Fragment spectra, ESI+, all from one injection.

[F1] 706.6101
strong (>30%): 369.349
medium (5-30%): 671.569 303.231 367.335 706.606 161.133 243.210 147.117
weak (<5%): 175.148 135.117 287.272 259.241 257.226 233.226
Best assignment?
Composition C47H80NO3+; not identified further. Observed at 9.2 min.

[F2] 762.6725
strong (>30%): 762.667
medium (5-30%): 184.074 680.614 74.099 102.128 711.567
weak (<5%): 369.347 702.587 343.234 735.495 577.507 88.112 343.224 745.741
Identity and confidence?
Low-mass fragments fit 102.128 C6H16N+, 88.112 C5H14N+. No formula scored well. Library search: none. Observed at 9.3 min.

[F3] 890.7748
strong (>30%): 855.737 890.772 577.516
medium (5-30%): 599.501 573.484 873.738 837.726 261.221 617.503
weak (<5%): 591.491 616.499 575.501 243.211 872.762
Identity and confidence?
Composition C55H104NO7+; not identified further. Observed at 9.4 min.

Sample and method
Sample origin: Rattus norvegicus
This injection: treatment: ad libitum feeding; method: reversed phase LC-QTOF; time: 52 weeks of diet; feeding state: Fed; material: plasma; genotype: high capacity runner
Project: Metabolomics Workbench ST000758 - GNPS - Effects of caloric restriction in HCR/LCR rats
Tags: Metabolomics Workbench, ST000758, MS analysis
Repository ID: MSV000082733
